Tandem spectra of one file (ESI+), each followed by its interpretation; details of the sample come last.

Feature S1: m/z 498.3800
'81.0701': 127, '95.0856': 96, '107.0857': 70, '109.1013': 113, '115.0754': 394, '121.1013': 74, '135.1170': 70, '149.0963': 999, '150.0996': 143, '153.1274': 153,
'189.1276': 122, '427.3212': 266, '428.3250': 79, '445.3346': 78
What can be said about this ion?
Tentatively Brassinolide, CC(C)C(C)C(O)C(O)C(C)C1CCC2C3COC(=O)C4CC(O)C(O)CC4(C)C3CCC12C or a related isomer (C28H48O6, [M+NH4]+). Eluted at 4.7 min.
Peaks:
- 445.3346 C28H45O4+ loss of 2 H2O + NH3
- 427.3212 C28H43O3+ loss of H9NO3
- 189.1276 C13H17O+
- 153.1274 C10H17O+
- 149.0963 C10H13O+
- 135.1170 C10H15+
- 121.1013 C9H13+
- 115.0754 C6H11O2+
- 109.1013 C8H13+
- 107.0857 C8H11+
- 95.0856 C7H11+
- 81.0701 C6H9+
Ranked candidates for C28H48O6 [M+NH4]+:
- Brassinolide, CC(C)C(C)C(O)C(O)C(C)C1CCC2C3COC(=O)C4CC(O)C(O)CC4(C)C3CCC12C: 0.35
- none of these: 0.65

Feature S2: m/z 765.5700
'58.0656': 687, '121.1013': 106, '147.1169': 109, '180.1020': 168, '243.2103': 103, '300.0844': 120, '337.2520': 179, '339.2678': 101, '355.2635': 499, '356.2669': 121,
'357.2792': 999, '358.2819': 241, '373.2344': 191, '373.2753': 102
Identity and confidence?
Tentatively CC(CCC(=O)OC1CCC2(C)C(C1)CC(O)C1C2CCC2(C)C(C(C)CCC(=O)O)CCC12)C1CCC2C3C(=O)CC4CC(O)CCC4(C)C3CCC12C or a related isomer (C48H76O7, [M+H]+). Likely class: Steroids and steroid derivatives. A better scan would help confirm this. Eluted at 4.7 min.
Peaks:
- 373.2753 C24H37O3+
- 357.2792 C24H37O2+
- 355.2635 C24H35O2+
- 339.2678 C24H35O+
- 337.2520 C24H33O+
- 243.2103 C18H27+
- 147.1169 C11H15+
- 121.1013 C9H13+
Ranked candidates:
- CC(CCC(=O)OC1CCC2(C)C(C1)CC(O)C1C2CCC2(C)C(C(C)CCC(=O)O)CCC12)C1CCC2C3C(=O)CC4CC(O)CCC4(C)C3CCC12C as [M+H]+: 0.22
- CC(CCC(=O)O)C1CCC2C3C(O)CC4CC(OC(=O)CCC(C)C5CCC6C7C(O)CC8CC(O)CCC8(C)C7CC(O)C56C)CCC4(C)C3CCC12C as [M+H-H2O]+: 0.07
- CC(CCC(=O)OC1CCC2(C)C(CCC3C2CC(O)C2(C)C(C(C)CCC(=O)O)CCC32)C1)C1CCC2C3CCC4CC(O)CCC4(C)C3CC(=O)C12C as [M+H]+: 0.04
- none of these: 0.67

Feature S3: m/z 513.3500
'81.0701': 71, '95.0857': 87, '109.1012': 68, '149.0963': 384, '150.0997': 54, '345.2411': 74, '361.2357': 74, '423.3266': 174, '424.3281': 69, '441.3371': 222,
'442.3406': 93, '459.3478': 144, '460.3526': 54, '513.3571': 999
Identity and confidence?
Low-mass fragments fit 109.1012 C8H13+, 95.0857 C7H11+, 81.0701 C6H9+. Eluted at 4.9 min.

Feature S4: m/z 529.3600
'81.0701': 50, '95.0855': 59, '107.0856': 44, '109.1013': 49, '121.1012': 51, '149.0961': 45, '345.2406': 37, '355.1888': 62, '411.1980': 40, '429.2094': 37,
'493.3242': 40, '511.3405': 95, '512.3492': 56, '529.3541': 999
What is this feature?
Low-mass fragments fit 121.1012 C9H13+, 109.1013 C8H13+, 107.0856 C8H11+, 95.0855 C7H11+, 81.0701 C6H9+. Eluted at 4.6 min.

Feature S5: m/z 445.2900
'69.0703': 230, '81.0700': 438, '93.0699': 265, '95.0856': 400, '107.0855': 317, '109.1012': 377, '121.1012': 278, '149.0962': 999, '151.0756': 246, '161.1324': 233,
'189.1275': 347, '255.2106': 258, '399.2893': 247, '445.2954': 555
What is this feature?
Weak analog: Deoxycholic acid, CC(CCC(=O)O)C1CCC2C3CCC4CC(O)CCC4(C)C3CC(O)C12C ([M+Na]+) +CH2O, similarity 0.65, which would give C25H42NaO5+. Tentative formulas, best first: C22H41N2O7+, score 0.58. Top candidate: [M+H]+ of C22H40N2O7. Under C22H41N2O7+: fragments: 255.2106 C19H27+, 189.1275 C13H17O+, 161.1324 C12H17+, 151.0756 C9H11O2+, 149.0962 C10H13O+, 121.1012 C9H13+, 109.1012 C8H13+, 107.0855 C8H11+, 95.0856 C7H11+, 93.0699 C7H9+, 81.0700 C6H9+, 69.0703 C5H9+. Eluted at 4.6 min.

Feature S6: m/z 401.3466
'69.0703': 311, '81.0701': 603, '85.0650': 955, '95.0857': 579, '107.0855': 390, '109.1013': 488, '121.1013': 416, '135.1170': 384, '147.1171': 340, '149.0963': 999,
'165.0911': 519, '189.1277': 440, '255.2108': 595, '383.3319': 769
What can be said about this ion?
Low-mass fragments fit 147.1171 C11H15+, 135.1170 C10H15+, 121.1013 C9H13+, 109.1013 C8H13+, 107.0855 C8H11+, 95.0857 C7H11+, 81.0701 C6H9+, 69.0703 C5H9+. Eluted at 4.8 min.

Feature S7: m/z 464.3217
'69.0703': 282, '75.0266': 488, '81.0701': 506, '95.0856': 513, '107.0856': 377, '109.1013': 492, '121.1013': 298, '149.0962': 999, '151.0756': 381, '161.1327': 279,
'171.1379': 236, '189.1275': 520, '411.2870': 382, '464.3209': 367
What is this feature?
Best ion formula, uncertain: C27H46NO3S+. A better scan would help confirm this. Eluted at 4.7 min.
Peaks:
- 464.3209 C27H46NO3S+ (precursor)
- 189.1275 C13H17O+
- 171.1379 C10H19O2+
- 161.1327 C12H17+
- 151.0756 C9H11O2+
- 149.0962 C10H13O+
- 121.1013 C9H13+
- 109.1013 C8H13+
- 107.0856 C8H11+
- 95.0856 C7H11+
- 81.0701 C6H9+
- 75.0266 C3H7S+
- 69.0703 C5H9+

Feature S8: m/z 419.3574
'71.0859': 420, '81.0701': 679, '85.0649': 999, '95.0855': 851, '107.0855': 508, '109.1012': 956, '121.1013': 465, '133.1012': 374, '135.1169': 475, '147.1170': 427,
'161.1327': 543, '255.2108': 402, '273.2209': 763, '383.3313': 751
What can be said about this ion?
Low-mass fragments fit 161.1327 C12H17+, 147.1170 C11H15+, 135.1169 C10H15+, 133.1012 C10H13+, 121.1013 C9H13+, 109.1012 C8H13+, 107.0855 C8H11+, 95.0855 C7H11+, 81.0701 C6H9+, 71.0859 C5H11+. Eluted at 4.9 min.

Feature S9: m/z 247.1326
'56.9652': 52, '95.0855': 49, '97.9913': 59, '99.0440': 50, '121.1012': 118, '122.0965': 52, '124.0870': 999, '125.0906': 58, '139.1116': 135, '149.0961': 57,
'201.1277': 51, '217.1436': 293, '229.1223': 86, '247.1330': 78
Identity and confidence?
Ion formula C15H19O3+; adduct and structure open. Eluted at 4.9 min.

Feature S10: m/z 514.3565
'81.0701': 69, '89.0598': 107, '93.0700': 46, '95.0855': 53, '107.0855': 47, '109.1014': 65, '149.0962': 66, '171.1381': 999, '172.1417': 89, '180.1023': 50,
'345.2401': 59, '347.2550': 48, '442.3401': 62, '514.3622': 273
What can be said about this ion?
[M+NH4]+ of C24H48O10; best candidate, uncertain: CCCCCCCC(=O)OCCOCCOCCOCCOCCOCCOCCOCCO. A better scan would help confirm this. Eluted at 4.6 min.
Peaks:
- 514.3622 C24H52NO10+ (precursor)
- 180.1023 C10H14NO2+
- 171.1381 C10H19O2+
- 149.0962 C10H13O+
- 109.1014 C8H13+
- 107.0855 C8H11+
- 95.0855 C7H11+
- 93.0700 C7H9+
- 89.0598 C4H9O2+
- 81.0701 C6H9+
Ranked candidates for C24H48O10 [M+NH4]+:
- CCCCCCCC(=O)OCCOCCOCCOCCOCCOCCOCCOCCO: 0.62
- none of these: 0.38

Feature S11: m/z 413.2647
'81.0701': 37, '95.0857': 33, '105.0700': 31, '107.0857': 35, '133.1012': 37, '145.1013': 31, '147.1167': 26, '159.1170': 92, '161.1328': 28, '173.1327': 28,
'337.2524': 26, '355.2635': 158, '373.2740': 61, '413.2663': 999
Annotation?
C24H38NaO4+; most likely C24H38O4 as [M+Na]+. No structure assigned. Eluted at 4.6 min.
Peaks:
- 413.2663 C24H38NaO4+ (precursor)
- 173.1327 C13H17+
- 161.1328 C12H17+
- 159.1170 C12H15+
- 147.1167 C11H15+
- 145.1013 C11H13+
- 133.1012 C10H13+
- 107.0857 C8H11+
- 105.0700 C8H9+
- 95.0857 C7H11+
- 81.0701 C6H9+
Ranked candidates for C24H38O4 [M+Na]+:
- Apocholic acid, CC(CCC(=O)O)C1CCC2=C3CCC4CC(O)CCC4(C)C3CC(O)C21C: 0.21
- 3a,7k-chenodeoxy-cholic-acid, CC(CCC(=O)O)C1CCC2C3C(=O)CC4CC(O)CCC4(C)C3CCC12C: 0.19
- 6beta-Hydroxy-3-oxo-5beta-cholan-24-oic Acid, CC(CCC(=O)O)C1CCC2C3CC(O)C4CC(=O)CCC4(C)C3CCC12C: 0.06
- 3beta-Hydroxy-11-oxo-5beta-cholan-24-oic Acid, CC(CCC(=O)O)C1CCC2C3CCC4CC(O)CCC4(C)C3C(=O)CC12C: 0.06
- none of these: 0.48

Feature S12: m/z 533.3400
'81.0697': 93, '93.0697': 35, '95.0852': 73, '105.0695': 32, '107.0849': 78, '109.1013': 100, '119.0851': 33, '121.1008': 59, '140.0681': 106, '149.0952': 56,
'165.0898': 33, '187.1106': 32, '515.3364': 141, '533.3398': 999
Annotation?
Low-mass fragments fit 121.1008 C9H13+, 119.0851 C9H11+, 109.1013 C8H13+, 105.0695 C8H9+, 95.0852 C7H11+, 93.0697 C7H9+, 81.0697 C6H9+. Eluted at 4.6 min.

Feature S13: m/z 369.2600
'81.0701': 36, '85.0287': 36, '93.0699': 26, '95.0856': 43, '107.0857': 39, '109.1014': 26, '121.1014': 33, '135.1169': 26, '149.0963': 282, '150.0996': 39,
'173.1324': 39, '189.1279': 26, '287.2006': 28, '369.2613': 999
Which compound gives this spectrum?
Best ion formula, uncertain: C19H38NaO5+. Another ion of the same compound would help confirm this. Eluted at 4.6 min.
Peaks:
- 369.2613 C19H38NaO5+ (precursor)
- 189.1279 C13H17O+
- 173.1324 C13H17+
- 149.0963 C10H13O+
- 135.1169 C10H15+
- 121.1014 C9H13+
- 109.1014 C8H13+
- 107.0857 C8H11+
- 95.0856 C7H11+
- 93.0699 C7H9+
- 85.0287 C4H5O2+
- 81.0701 C6H9+

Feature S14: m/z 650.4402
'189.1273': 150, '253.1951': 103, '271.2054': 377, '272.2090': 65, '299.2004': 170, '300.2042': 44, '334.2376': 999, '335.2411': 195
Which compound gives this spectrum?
Best ion formula, uncertain: C40H60NO6+. Another ion of the same compound would help confirm this. Eluted at 4.6 min.
Peaks:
- 334.2376 C20H32NO3+
- 299.2004 C20H27O2+
- 271.2054 C19H27O+
- 253.1951 C19H25+
- 189.1273 C13H17O+

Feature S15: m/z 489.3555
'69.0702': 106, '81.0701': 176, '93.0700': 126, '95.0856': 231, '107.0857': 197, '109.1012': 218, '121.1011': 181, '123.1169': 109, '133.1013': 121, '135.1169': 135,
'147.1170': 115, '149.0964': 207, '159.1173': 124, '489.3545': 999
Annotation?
Low-mass fragments fit 159.1173 C12H15+, 147.1170 C11H15+, 135.1169 C10H15+, 133.1013 C10H13+, 123.1169 C9H15+, 121.1011 C9H13+, 109.1012 C8H13+, 107.0857 C8H11+, 95.0856 C7H11+, 93.0700 C7H9+, 81.0701 C6H9+, 69.0702 C5H9+. Eluted at 4.6 min.

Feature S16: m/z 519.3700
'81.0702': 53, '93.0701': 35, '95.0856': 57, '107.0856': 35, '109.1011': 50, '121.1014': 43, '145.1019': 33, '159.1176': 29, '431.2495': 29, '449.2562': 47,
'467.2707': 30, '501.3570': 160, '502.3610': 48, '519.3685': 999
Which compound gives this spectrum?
Best ion formula, uncertain: C31H51O6+. A better scan would help confirm this. Eluted at 4.6 min.
Peaks:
- 519.3685 C31H51O6+ (precursor)
- 501.3570 C31H49O5+ loss of H2O
- 159.1176 C12H15+
- 145.1019 C11H13+
- 121.1014 C9H13+
- 109.1011 C8H13+
- 107.0856 C8H11+
- 95.0856 C7H11+
- 93.0701 C7H9+
- 81.0702 C6H9+

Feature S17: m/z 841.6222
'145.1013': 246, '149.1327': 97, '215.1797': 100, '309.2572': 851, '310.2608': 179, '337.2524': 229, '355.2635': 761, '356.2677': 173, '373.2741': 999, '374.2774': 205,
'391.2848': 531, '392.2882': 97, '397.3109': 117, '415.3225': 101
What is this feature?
Low-mass fragments fit 149.1327 C11H17+, 145.1013 C11H13+. Eluted at 4.8 min.

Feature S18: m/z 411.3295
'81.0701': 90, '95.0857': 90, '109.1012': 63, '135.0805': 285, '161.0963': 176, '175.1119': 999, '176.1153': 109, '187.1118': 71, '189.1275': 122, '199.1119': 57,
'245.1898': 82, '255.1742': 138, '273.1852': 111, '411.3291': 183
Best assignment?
Low-mass fragments fit 109.1012 C8H13+, 95.0857 C7H11+, 81.0701 C6H9+. Eluted at 4.9 min.

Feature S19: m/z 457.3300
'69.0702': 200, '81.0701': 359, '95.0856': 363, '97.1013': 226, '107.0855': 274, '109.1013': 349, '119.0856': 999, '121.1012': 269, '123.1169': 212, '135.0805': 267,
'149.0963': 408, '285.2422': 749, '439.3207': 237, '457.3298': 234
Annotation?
Best ion formula, uncertain: C29H45O4+. A better scan would help confirm this. Eluted at 4.8 min.
Peaks:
- 457.3298 C29H45O4+ (precursor)
- 439.3207 C29H43O3+ loss of H2O
- 285.2422 C17H33O3+
- 149.0963 C10H13O+
- 135.0805 C9H11O+
- 123.1169 C9H15+
- 121.1012 C9H13+
- 119.0856 C9H11+
- 109.1013 C8H13+
- 107.0855 C8H11+
- 97.1013 C7H13+
- 95.0856 C7H11+
- 81.0701 C6H9+
- 69.0702 C5H9+

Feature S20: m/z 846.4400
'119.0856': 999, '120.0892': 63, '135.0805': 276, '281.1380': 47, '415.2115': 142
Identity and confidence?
Best ion formula, uncertain: C48H64NO12+. Another ion of the same compound would help confirm this. Eluted at 4.9 min.
Peaks:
- 415.2115 C24H31O6+
- 281.1380 C15H21O5+
- 135.0805 C9H11O+
- 119.0856 C9H11+

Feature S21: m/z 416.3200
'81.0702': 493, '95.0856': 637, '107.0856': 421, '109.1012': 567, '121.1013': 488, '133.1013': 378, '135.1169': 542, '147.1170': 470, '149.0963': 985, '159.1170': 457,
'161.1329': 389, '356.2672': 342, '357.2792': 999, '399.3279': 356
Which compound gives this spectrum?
Low-mass fragments fit 161.1329 C12H17+, 159.1170 C12H15+, 147.1170 C11H15+, 135.1169 C10H15+, 133.1013 C10H13+, 121.1013 C9H13+, 109.1012 C8H13+, 107.0856 C8H11+, 95.0856 C7H11+, 81.0702 C6H9+. Eluted at 4.6 min.

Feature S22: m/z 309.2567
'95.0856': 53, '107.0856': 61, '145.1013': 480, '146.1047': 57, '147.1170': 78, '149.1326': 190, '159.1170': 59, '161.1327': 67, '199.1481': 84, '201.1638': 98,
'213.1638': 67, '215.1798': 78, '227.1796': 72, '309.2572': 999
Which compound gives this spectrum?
Best ion formula, uncertain: C23H33+. Possibly formed in the source. Eluted at 4.7 min.
Peaks:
- 309.2572 C23H33+ (precursor)
- 227.1796 C17H23+ loss of C6H10
- 215.1798 C16H23+ loss of C7H10
- 213.1638 C16H21+ loss of C7H12
- 201.1638 C15H21+
- 199.1481 C15H19+
- 161.1327 C12H17+
- 159.1170 C12H15+
- 149.1326 C11H17+
- 147.1170 C11H15+
- 145.1013 C11H13+
- 107.0856 C8H11+
- 95.0856 C7H11+

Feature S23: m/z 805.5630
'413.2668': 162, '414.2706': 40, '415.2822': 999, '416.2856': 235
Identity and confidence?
Best ion formula, uncertain: C48H78NaO8+. Eluted at 4.6 min.
Ranked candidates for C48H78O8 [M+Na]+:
- CC(CCC(=O)OC1CCC2(C)C(C1)CC(O)C1C2CC(O)C2(C)C(C(C)CCC(=O)O)CCC12)C1CCC2C3CCC4CC(O)CCC4(C)C3CC(O)C12C: 0.13
- CC(CCC(=O)OC1CCC2(C)C(C1)CC(O)C1C2CC(O)C2(C)C(C(C)CCC(=O)O)CCC12)C1CCC2C3C(O)CC4CC(O)CCC4(C)C3CCC12C: 0.11
- none of these: 0.76

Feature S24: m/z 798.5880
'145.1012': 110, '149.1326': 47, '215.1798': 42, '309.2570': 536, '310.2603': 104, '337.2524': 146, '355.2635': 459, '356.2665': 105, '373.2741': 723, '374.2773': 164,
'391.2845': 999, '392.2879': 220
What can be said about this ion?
Likely 12-Ketolithocholic acid, CC(CCC(=O)O)C1CCC2C3CCC4CC(O)CCC4(C)C3CC(=O)C12C or a close isomer (C24H38O4, [2M+NH4]+). Likely class: Steroids and steroid derivatives. Another ion of the same compound would help confirm this. Eluted at 4.7 min.
Peaks:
- 391.2845 C24H39O4+
- 373.2741 C24H37O3+
- 355.2635 C24H35O2+
- 337.2524 C24H33O+
- 309.2570 C23H33+
- 215.1798 C16H23+
- 149.1326 C11H17+
- 145.1012 C11H13+

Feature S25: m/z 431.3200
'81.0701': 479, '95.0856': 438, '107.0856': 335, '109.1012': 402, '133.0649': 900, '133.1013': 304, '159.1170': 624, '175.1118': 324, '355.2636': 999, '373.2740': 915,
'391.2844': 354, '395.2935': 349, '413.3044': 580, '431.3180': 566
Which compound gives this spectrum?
Low-mass fragments fit 159.1170 C12H15+, 133.1013 C10H13+, 109.1012 C8H13+, 107.0856 C8H11+, 95.0856 C7H11+, 81.0701 C6H9+. Eluted at 4.6 min.

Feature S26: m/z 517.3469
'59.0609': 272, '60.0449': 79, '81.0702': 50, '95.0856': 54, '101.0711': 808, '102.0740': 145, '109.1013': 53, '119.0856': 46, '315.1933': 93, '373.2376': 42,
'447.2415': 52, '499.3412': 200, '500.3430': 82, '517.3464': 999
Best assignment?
Best ion formula, uncertain: C29H50NaO6+. A better scan would help confirm this. Eluted at 4.8 min.

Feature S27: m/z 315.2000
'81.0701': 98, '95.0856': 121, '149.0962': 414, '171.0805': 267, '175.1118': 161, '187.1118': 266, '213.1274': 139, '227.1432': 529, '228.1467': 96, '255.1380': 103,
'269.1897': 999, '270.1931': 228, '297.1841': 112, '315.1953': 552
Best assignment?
Probably not a sample metabolite as such: calcium adduct ion, CaC16H34NCl+. Eluted at 4.9 min.

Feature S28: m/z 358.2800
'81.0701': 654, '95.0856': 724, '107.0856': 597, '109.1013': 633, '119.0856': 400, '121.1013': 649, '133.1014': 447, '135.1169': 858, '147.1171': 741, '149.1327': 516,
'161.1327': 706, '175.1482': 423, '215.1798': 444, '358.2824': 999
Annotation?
Low-mass fragments fit 149.1327 C11H17+, 147.1171 C11H15+, 135.1169 C10H15+, 133.1014 C10H13+, 121.1013 C9H13+, 119.0856 C9H11+, 109.1013 C8H13+, 107.0856 C8H11+, 95.0856 C7H11+, 81.0701 C6H9+. Eluted at 4.7 min.

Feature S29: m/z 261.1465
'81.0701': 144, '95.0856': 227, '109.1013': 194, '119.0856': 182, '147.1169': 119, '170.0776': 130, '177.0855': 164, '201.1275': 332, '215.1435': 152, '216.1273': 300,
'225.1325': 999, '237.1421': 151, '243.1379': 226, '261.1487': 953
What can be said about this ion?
C16H21O3+; most likely C16H20O3 as [M+H]+. No structure assigned. Eluted at 4.7 min.
Peaks:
- 261.1487 C16H21O3+ (precursor)
- 243.1379 C16H19O2+ loss of H2O
- 215.1435 C15H19O+ loss of CH2O2
- 201.1275 C14H17O+ loss of C2H4O2
- 147.1169 C11H15+
- 119.0856 C9H11+
- 109.1013 C8H13+
- 95.0856 C7H11+
- 81.0701 C6H9+

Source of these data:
Sample origin: Rattus norvegicus
Mass spectrometer: Q Exactive
Sample: material: feces
Dataset: ONR RatStudy
MassIVE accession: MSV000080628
